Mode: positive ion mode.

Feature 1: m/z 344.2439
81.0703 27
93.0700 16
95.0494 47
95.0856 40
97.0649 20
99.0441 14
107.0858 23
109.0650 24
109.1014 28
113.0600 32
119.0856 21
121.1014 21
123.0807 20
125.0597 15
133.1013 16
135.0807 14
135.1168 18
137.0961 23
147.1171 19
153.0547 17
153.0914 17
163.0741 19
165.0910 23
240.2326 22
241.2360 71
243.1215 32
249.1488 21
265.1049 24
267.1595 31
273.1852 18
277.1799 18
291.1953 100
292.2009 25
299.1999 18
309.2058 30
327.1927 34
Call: Tentative composition C18H34NO5+. Confidence 0.57. Elutes at 8.5 min.
Assigned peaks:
  81.0703 C6H9+
  93.0700 C7H9+
  95.0494 C6H7O+
  95.0856 C7H11+
  97.0649 C6H9O+
  99.0441 C5H7O2+
  107.0858 C8H11+
  109.0650 C7H9O+
  109.1014 C8H13+
  113.0600 C6H9O2+
  119.0856 C9H11+
  121.1014 C9H13+
  123.0807 C8H11O+
  125.0597 C7H9O2+
  133.1013 C10H13+
  135.0807 C9H11O+
  135.1168 C10H15+
  137.0961 C9H13O+
  147.1171 C11H15+
  153.0547 C8H9O3+
  153.0914 C9H13O2+
  165.0910 C10H13O2+
  240.2326 C15H30NO+
  243.1215 C12H19O5+
  249.1488 C15H21O3+ (C3H13NO2 lost)
  267.1595 C15H23O4+ (C3H11NO lost)
  273.1852 C18H25O2+ (H9NO3 lost)
  277.1799 C17H25O3+ (CH9NO2 lost)
  291.1953 C18H27O3+ (2 H2O + NH3 lost)
  309.2058 C18H29O4+ (H2O + NH3 lost)

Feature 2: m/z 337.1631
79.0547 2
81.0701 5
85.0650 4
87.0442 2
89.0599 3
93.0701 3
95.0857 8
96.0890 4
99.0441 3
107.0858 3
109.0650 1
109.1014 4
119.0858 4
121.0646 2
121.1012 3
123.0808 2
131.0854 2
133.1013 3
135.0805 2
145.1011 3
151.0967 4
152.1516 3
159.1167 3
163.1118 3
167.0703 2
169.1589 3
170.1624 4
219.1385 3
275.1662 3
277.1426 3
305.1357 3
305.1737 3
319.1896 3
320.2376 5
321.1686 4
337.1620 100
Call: Tentative composition C16H26NaO6+. A better scan would help confirm this. Confidence 0.75. Elutes at 8.5 min.
Assigned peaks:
  79.0547 C6H7+
  81.0701 C6H9+
  85.0650 C5H9O+
  87.0442 C4H7O2+
  89.0599 C4H9O2+
  93.0701 C7H9+
  95.0857 C7H11+
  99.0441 C5H7O2+
  107.0858 C8H11+
  109.0650 C7H9O+
  109.1014 C8H13+
  119.0858 C9H11+
  121.0646 C8H9O+
  121.1012 C9H13+
  123.0808 C8H11O+
  131.0854 C10H11+
  133.1013 C10H13+
  135.0805 C9H11O+
  145.1011 C11H13+
  151.0967 C6H15O4+
  159.1167 C12H15+
  163.1118 C11H15O+
  167.0703 C9H11O3+
  169.1589 C11H21O+
  219.1385 C14H19O2+
  305.1357 C15H22NaO5+ (CH4O lost)
  337.1620 C16H26NaO6+ (precursor)

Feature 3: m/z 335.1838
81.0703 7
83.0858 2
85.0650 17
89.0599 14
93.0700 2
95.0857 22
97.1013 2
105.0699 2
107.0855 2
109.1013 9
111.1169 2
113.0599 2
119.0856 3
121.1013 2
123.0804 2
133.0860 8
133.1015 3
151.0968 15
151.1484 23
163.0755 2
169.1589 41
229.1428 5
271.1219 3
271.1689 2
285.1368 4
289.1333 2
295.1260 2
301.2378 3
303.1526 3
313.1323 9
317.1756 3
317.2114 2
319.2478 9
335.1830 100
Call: Candidate ion formulas, none certain: C19H27O5+ 0.77. If C19H27O5+: peaks explained: 317.1756 C19H25O4+, 271.1689 C18H23O2+, 229.1428 C12H21O4+, 169.1589 C11H21O+, 163.0755 C10H11O2+, 151.1484 C11H19+, 151.0968 C6H15O4+, 133.1015 C10H13+, 123.0804 C8H11O+, 121.1013 C9H13+, 119.0856 C9H11+, 113.0599 C6H9O2+, 111.1169 C8H15+, 109.1013 C8H13+, 107.0855 C8H11+, 105.0699 C8H9+, 97.1013 C7H13+, 95.0857 C7H11+, 93.0700 C7H9+, 85.0650 C5H9O+, 83.0858 C6H11+, 81.0703 C6H9+. Elutes at 8.5 min.

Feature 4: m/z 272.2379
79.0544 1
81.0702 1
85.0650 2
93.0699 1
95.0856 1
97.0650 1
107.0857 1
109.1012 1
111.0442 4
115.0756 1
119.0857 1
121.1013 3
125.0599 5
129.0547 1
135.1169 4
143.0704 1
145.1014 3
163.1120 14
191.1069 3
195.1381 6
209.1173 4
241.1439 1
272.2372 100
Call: Small ions: 145.1014 C11H13+, 135.1169 C10H15+, 121.1013 C9H13+, 119.0857 C9H11+, 109.1012 C8H13+, 95.0856 C7H11+, 93.0699 C7H9+, 81.0702 C6H9+, 79.0544 C6H7+. Elutes at 8.5 min.

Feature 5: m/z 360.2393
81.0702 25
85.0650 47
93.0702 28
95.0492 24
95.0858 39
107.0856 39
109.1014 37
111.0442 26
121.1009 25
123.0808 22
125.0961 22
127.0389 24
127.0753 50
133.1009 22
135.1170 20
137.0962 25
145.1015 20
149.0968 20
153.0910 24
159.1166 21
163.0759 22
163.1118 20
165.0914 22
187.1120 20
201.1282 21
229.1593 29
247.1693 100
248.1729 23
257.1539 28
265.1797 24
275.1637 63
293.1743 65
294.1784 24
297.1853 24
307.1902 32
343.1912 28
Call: Likely formula C18H30O6 ([M+NH4]+, ion C18H34NO6+). A better scan would help confirm this. Confidence 0.85. Elutes at 8.5 min.
Assigned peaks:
  81.0702 C6H9+
  85.0650 C5H9O+
  93.0702 C7H9+
  95.0492 C6H7O+
  95.0858 C7H11+
  107.0856 C8H11+
  109.1014 C8H13+
  111.0442 C6H7O2+
  121.1009 C9H13+
  123.0808 C8H11O+
  125.0961 C8H13O+
  127.0389 C6H7O3+
  127.0753 C7H11O2+
  133.1009 C10H13+
  135.1170 C10H15+
  137.0962 C9H13O+
  145.1015 C11H13+
  149.0968 C10H13O+
  153.0910 C9H13O2+
  159.1166 C12H15+
  163.0759 C10H11O2+
  163.1118 C11H15O+
  165.0914 C10H13O2+
  187.1120 C13H15O+
  229.1593 C16H21O+
  247.1693 C16H23O2+
  257.1539 C17H21O2+
  265.1797 C16H25O3+ (C2H9NO3 lost)
  275.1637 C17H23O3+ (CH11NO3 lost)
  293.1743 C17H25O4+ (CH9NO2 lost)
  307.1902 C18H27O4+ (2 H2O + NH3 lost)

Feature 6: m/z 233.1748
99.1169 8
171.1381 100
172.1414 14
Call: Tentatively 2-(2-hydroxyethoxy)ethyl octanoate, CCCCCCCC(=O)OCCOCCO (C12H24O4, [M+H]+). Likely class: Fatty Acyls. Confidence 0.59. Elutes at 8.6 min.
Chance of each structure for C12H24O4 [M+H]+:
  2-(2-hydroxyethoxy)ethyl octanoate, CCCCCCCC(=O)OCCOCCO 0.59
  other 0.41
Assigned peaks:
  99.1169 C7H15+
  171.1381 C10H19O2+ (C2H6O2 lost)

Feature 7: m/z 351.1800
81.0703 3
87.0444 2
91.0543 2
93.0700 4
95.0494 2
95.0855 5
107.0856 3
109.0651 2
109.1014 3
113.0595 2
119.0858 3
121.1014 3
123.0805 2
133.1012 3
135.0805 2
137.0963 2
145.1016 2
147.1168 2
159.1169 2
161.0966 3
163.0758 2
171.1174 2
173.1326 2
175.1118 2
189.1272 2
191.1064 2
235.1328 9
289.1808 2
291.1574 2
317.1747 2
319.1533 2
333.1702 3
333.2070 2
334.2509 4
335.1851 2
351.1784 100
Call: Tentative composition C19H27O6+. A better scan would help confirm this. Confidence 0.72. Elutes at 8.6 min.
Assigned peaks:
  81.0703 C6H9+
  87.0444 C4H7O2+
  91.0543 C7H7+
  93.0700 C7H9+
  95.0494 C6H7O+
  95.0855 C7H11+
  107.0856 C8H11+
  109.0651 C7H9O+
  109.1014 C8H13+
  113.0595 C6H9O2+
  119.0858 C9H11+
  121.1014 C9H13+
  123.0805 C8H11O+
  133.1012 C10H13+
  135.0805 C9H11O+
  137.0963 C9H13O+
  145.1016 C11H13+
  147.1168 C11H15+
  159.1169 C12H15+
  161.0966 C11H13O+
  163.0758 C10H11O2+
  171.1174 C13H15+
  173.1326 C13H17+
  175.1118 C12H15O+
  189.1272 C13H17O+
  191.1064 C12H15O2+
  235.1328 C14H19O3+
  289.1808 C18H25O3+ (CH2O3 lost)
  319.1533 C18H23O5+ (CH4O lost)
  333.1702 C19H25O5+ (H2O lost)
  351.1784 C19H27O6+ (precursor)

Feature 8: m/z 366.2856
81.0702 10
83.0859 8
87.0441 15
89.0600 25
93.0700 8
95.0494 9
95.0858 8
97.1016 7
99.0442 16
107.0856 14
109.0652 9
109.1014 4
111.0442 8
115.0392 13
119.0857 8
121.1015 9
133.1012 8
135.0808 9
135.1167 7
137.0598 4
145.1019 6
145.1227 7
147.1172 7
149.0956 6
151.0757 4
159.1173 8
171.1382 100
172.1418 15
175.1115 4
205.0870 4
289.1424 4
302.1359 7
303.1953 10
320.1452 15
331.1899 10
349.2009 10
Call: Candidate ion formulas, none certain: C18H40NO6+ 0.40. Small ions: 159.1173 C12H15+, 147.1172 C11H15+, 145.1227 C8H17O2+, 145.1019 C11H13+, 135.1167 C10H15+, 135.0808 C9H11O+, 133.1012 C10H13+, 121.1015 C9H13+, 119.0857 C9H11+, 115.0392 C5H7O3+, 111.0442 C6H7O2+, 109.0652 C7H9O+, 107.0856 C8H11+, 97.1016 C7H13+, 95.0858 C7H11+, 95.0494 C6H7O+, 93.0700 C7H9+, 89.0600 C4H9O2+, 87.0441 C4H7O2+, 83.0859 C6H11+, 81.0702 C6H9+. Commonly read as 89.0600 (polyethylene glycol unit), though other structures fit. Elutes at 8.6 min.

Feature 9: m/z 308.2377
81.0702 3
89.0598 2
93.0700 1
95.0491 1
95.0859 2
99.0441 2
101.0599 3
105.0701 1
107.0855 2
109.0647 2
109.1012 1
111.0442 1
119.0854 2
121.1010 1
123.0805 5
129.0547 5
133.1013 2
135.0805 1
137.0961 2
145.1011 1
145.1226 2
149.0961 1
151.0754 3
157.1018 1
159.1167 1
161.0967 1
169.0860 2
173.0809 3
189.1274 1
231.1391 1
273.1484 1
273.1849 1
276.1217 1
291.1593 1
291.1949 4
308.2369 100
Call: Small ions: 159.1167 C12H15+, 157.1018 C12H13+, 145.1226 C8H17O2+, 145.1011 C11H13+, 133.1013 C10H13+, 121.1010 C9H13+, 119.0854 C9H11+, 109.1012 C8H13+, 107.0855 C8H11+, 105.0701 C8H9+, 95.0859 C7H11+, 93.0700 C7H9+, 89.0598 C4H9O2+, 81.0702 C6H9+. Commonly read as 89.0598 (polyethylene glycol unit), though other structures fit. Elutes at 8.7 min.

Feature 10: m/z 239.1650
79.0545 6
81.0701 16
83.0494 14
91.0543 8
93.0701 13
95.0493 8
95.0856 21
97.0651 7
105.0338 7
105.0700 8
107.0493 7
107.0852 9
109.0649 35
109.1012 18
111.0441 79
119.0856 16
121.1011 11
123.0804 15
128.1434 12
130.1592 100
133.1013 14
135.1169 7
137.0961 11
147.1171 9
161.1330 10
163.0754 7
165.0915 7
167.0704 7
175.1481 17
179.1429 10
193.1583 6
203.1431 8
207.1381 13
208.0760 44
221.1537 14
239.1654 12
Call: Tentative composition C14H23O3+. Confidence 0.88. Elutes at 8.7 min.
Assigned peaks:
  79.0545 C6H7+
  81.0701 C6H9+
  83.0494 C5H7O+
  91.0543 C7H7+
  93.0701 C7H9+
  95.0493 C6H7O+
  95.0856 C7H11+
  97.0651 C6H9O+
  105.0338 C7H5O+
  105.0700 C8H9+
  107.0493 C7H7O+
  107.0852 C8H11+
  109.0649 C7H9O+
  109.1012 C8H13+
  111.0441 C6H7O2+
  119.0856 C9H11+
  121.1011 C9H13+
  123.0804 C8H11O+
  133.1013 C10H13+
  135.1169 C10H15+
  137.0961 C9H13O+
  147.1171 C11H15+ (C3H8O3 lost)
  161.1330 C12H17+ (C2H6O3 lost)
  165.0915 C10H13O2+ (C4H10O lost)
  167.0704 C9H11O3+ (C5H12 lost)
  175.1481 C13H19+ (CH2O2 + H2O lost)
  179.1429 C12H19O+ (C2H4O2 lost)
  193.1583 C13H21O+ (CH2O2 lost)
  203.1431 C14H19O+ (2 H2O lost)
  207.1381 C13H19O2+ (CH4O lost)
  221.1537 C14H21O2+ (H2O lost)
  239.1654 C14H23O3+ (precursor)

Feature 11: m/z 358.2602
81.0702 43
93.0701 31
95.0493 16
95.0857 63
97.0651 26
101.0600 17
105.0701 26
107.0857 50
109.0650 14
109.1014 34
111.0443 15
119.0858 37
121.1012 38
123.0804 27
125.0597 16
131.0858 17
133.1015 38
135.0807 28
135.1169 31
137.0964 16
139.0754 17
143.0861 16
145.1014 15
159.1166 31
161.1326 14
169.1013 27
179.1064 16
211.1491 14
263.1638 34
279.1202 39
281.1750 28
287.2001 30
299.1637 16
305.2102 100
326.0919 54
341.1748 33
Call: Small ions: 145.1014 C11H13+, 143.0861 C11H11+, 137.0964 C9H13O+, 135.1169 C10H15+, 135.0807 C9H11O+, 133.1015 C10H13+, 131.0858 C10H11+, 121.1012 C9H13+, 119.0858 C9H11+, 111.0443 C6H7O2+, 109.1014 C8H13+, 109.0650 C7H9O+, 107.0857 C8H11+, 105.0701 C8H9+, 101.0600 C5H9O2+, 97.0651 C6H9O+, 95.0857 C7H11+, 93.0701 C7H9+, 81.0702 C6H9+. Elutes at 8.7 min.

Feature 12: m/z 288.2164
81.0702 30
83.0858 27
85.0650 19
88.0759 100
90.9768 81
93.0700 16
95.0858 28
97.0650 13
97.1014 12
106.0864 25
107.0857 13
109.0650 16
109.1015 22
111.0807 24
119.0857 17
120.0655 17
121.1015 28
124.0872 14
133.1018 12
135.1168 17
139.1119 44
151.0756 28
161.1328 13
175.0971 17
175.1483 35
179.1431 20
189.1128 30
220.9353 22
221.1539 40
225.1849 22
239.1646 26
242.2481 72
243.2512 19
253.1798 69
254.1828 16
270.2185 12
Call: Tentative composition C15H30NO4+. Confidence 0.81. Elutes at 8.7 min.
Assigned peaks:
  81.0702 C6H9+
  83.0858 C6H11+
  85.0650 C5H9O+
  88.0759 C4H10NO+
  93.0700 C7H9+
  95.0858 C7H11+
  97.0650 C6H9O+
  97.1014 C7H13+
  106.0864 C4H12NO2+
  107.0857 C8H11+
  109.0650 C7H9O+
  109.1015 C8H13+
  111.0807 C7H11O+
  119.0857 C9H11+
  120.0655 C4H10NO3+
  121.1015 C9H13+
  133.1018 C10H13+
  135.1168 C10H15+
  139.1119 C9H15O+
  151.0756 C9H11O2+
  161.1328 C12H17+
  175.0971 C8H15O4+
  175.1483 C13H19+
  179.1431 C12H19O+
  189.1128 C9H17O4+ (C6H13N lost)
  221.1539 C14H21O2+ (CH9NO2 lost)
  225.1849 C14H25O2+ (CH5NO2 lost)
  239.1646 C14H23O3+ (CH7NO lost)
  253.1798 C15H25O3+ (H2O + NH3 lost)

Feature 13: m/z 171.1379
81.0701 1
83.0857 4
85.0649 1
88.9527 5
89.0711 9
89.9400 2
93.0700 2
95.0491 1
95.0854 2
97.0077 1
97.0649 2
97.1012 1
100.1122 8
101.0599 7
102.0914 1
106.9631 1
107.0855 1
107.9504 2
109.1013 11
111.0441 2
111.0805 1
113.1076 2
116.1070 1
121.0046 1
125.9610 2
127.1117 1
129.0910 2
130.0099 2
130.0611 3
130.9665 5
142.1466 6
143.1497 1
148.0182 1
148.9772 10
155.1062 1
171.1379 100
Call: Likely formula C10H18O2 ([M+H]+, ion C10H19O2+). Elutes at 8.7 min.

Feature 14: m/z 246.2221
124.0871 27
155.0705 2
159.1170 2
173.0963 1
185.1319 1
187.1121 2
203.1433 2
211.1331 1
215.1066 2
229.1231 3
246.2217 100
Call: Small ions: 159.1170 C12H15+. Elutes at 8.7 min.

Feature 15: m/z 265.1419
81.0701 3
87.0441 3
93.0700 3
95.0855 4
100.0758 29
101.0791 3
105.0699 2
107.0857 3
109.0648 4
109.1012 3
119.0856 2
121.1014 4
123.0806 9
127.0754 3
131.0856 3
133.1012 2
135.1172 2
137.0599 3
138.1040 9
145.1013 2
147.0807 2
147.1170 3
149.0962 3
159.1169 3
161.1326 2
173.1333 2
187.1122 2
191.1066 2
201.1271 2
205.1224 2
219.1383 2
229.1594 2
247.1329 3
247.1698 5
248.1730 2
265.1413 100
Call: Small ions: 161.1326 C12H17+, 159.1169 C12H15+, 147.1170 C11H15+, 145.1013 C11H13+, 135.1172 C10H15+, 133.1012 C10H13+, 131.0856 C10H11+, 121.1014 C9H13+, 119.0856 C9H11+, 109.1012 C8H13+, 107.0857 C8H11+, 105.0699 C8H9+, 95.0855 C7H11+, 93.0700 C7H9+, 87.0441 C4H7O2+, 81.0701 C6H9+. Elutes at 8.7 min.

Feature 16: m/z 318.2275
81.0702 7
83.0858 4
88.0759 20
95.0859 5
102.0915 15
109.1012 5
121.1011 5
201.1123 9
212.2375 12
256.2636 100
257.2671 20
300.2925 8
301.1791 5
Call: Small ions: 109.1012 C8H13+, 88.0759 C4H10NO+, 81.0702 C6H9+. Elutes at 8.8 min.

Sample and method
Source given for the study: environmental samples
Mass spectrometer: Q Exactive
Preparation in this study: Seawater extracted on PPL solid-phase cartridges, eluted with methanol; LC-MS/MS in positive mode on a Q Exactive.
Method: positive mode
Extract: PPL solid-phase extraction
Material: seawater dissolved organic matter
Data set: Marine DOM Hawaii K-Bay Survey
